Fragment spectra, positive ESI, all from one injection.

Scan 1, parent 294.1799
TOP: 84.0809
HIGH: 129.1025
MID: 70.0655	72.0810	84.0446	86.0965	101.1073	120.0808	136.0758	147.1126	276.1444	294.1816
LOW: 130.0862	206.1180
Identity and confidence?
[M+H]+ of C15H23N3O3; a weak lead is Lysylphenylalanine, NCCCCC(N)C(=O)NC(Cc1ccccc1)C(=O)O or something close to it. Class: Carboxylic acids and derivatives. RT 0.5 min.
Candidates for C15H23N3O3 [M+H]+, with the chance of each: 59% Lysylphenylalanine, NCCCCC(N)C(=O)NC(Cc1ccccc1)C(=O)O; 8% phenylalanyllysine, NCCCCC(NC(=O)C(N)Cc1ccccc1)C(=O)O; 33% none of these

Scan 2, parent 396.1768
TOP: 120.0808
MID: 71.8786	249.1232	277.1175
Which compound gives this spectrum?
Best ion formula, uncertain: C18H26N3O7+. RT 1.1 min.
Candidates for C18H25N3O7 [M+H]+, with the chance of each: 14% Phe-Glu-Thr, CC(O)C(NC(=O)C(CCC(=O)O)NC(=O)C(N)Cc1ccccc1)C(=O)O; 86% none of these

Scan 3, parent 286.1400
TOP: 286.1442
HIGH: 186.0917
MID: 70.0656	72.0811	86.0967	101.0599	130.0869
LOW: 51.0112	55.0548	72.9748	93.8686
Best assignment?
By mass alone: 130.0869 C6H12NO2+, 101.0599 C5H9O2+, 86.0967 C5H12N+, 72.0811 C4H10N+, 70.0656 C4H8N+. RT 2.2 min.

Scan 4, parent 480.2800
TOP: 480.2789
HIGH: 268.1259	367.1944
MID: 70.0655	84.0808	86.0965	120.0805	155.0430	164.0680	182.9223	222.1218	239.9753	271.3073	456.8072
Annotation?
Likely formula C21H39N5O6 ([M+Na]+, ion C21H39N5NaO6+). RT 3.0 min.

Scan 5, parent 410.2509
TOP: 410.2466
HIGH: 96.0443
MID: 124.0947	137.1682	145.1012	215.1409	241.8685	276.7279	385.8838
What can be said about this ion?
By mass alone: 145.1012 C11H13+, 96.0443 C5H6NO+. RT 4.4 min.

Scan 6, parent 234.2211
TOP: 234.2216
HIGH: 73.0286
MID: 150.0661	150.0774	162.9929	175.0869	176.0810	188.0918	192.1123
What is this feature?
Unassigned. RT 11.8 min.

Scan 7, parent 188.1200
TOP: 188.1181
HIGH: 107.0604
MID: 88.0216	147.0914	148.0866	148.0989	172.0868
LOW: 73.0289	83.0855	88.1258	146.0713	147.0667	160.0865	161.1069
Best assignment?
By mass alone: 172.0868 C10H10N3+, 146.0713 C8H8N3+, 107.0604 C6H7N2+, 83.0855 C6H11+. RT 11.8 min.

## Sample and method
Species: Rattus
Instrument: Q Exactive
Preparation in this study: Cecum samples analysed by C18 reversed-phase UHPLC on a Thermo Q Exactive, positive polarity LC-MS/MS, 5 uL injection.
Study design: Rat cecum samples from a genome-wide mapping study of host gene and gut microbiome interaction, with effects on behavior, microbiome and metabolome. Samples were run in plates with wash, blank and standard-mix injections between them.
Material: cecum
Method: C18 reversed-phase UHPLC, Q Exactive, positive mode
Study: SEED - Rat Cecum
Tags: SEED, CMI, rat, cecum
Accession: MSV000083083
